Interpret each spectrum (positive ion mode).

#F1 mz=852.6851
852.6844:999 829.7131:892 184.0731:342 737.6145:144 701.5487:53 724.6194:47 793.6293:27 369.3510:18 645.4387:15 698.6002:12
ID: Tentative composition C50H95NO7P+. Eluted at 8.8 min.

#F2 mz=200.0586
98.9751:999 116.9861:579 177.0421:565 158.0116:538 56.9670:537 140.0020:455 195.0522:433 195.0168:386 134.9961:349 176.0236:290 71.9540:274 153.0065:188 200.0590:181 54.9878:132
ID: Reads as calcium adduct ion (CaC7H14NO3+). (p = 0.80). Eluted at 18.0 min.

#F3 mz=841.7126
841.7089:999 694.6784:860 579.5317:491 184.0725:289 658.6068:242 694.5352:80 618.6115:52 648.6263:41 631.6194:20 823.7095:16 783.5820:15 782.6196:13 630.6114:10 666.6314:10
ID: Tentative composition C49H98N2O6P+. This scan alone may not settle the call. Eluted at 8.8 min.

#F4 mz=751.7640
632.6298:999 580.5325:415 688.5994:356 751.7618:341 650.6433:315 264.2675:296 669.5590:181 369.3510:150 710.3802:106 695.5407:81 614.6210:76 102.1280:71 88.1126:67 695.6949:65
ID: Fragments with one fitting formula: 102.1280 C6H16N+, 88.1126 C5H14N+. No formula scored well. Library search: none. Eluted at 9.0 min.

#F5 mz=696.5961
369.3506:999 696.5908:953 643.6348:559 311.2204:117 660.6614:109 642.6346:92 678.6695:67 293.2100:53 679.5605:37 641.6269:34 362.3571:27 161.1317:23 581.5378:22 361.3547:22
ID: C45H78NO4+; most likely C45H74O4 as [M+NH4]+. No structure assigned. Class: Steroids and steroid derivatives. (p = 0.86). Eluted at 9.3 min.
Peak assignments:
- 293.2100 = C18H29O3+
- 311.2204 = C18H31O4+
- 369.3506 = C27H45+
- 696.5908 = C45H78NO4+ (precursor)

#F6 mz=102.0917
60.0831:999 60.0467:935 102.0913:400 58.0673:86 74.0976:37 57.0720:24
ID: Tentative composition C5H12NO+. Eluted at 13.2 min.

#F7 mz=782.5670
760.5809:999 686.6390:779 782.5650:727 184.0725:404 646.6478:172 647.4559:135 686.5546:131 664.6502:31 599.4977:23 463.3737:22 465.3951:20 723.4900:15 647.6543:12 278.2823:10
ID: The ion is C44H81NO8P+. Some main peaks are unassigned, so the spectrum may be mixed. Eluted at 9.1 min.

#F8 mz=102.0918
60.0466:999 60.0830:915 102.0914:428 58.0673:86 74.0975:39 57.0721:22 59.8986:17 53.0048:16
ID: Tentative composition C5H12NO+. Eluted at 13.7 min.

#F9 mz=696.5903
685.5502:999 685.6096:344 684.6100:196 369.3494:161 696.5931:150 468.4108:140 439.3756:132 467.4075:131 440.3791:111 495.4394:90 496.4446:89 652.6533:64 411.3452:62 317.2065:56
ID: Tentative composition C45H78NO4+. Some main peaks are unassigned, so the spectrum may be mixed. Eluted at 9.1 min.

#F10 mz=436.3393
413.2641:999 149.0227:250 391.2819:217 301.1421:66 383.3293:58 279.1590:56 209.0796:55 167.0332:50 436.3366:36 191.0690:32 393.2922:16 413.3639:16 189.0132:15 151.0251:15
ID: Tentative composition C26H46NO4+. This scan alone may not settle the call. Some main peaks are unassigned, so the spectrum may be mixed. Eluted at 11.3 min.

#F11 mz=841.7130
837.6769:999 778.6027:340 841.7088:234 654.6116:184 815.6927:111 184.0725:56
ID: Tentative composition C49H98N2O6P+. Some main peaks are unassigned, so the spectrum may be mixed. Eluted at 8.6 min.

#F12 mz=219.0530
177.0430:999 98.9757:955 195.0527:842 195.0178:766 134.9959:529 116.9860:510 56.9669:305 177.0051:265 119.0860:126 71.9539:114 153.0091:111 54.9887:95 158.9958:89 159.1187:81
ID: Losses from the precursor: C2H2O to 177.0430, C3H6 to 177.0051. No formula scored well. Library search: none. Eluted at 18.1 min.

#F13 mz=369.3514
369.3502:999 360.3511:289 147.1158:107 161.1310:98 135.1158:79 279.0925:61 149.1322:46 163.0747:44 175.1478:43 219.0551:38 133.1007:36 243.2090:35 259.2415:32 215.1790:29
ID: The ion is C27H45+. Possibly formed in the source. (p = 0.99). Eluted at 9.2 min.
Peak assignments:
- 133.1007 = C10H13+
- 135.1158 = C10H15+
- 147.1158 = C11H15+
- 149.1322 = C11H17+
- 161.1310 = C12H17+
- 175.1478 = C13H19+
- 215.1790 = C16H23+
- 243.2090 = C18H27+
- 259.2415 = C19H31+
- 369.3502 = C27H45+ (precursor)

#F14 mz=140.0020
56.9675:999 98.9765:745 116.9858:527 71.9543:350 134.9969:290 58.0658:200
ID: Reads as inorganic or metal-containing ion. (p = 0.80). Eluted at 18.1 min.

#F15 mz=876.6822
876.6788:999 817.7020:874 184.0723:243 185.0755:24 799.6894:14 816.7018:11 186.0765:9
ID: Tentative composition C52H95NO7P+. Eluted at 8.6 min.

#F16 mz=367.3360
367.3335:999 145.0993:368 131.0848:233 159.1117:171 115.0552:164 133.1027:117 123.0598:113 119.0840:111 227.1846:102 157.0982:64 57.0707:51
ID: The ion is C27H43+. This scan alone may not settle the call. Eluted at 9.1 min.

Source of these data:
Species: Homo sapiens
Material: plasma
Project: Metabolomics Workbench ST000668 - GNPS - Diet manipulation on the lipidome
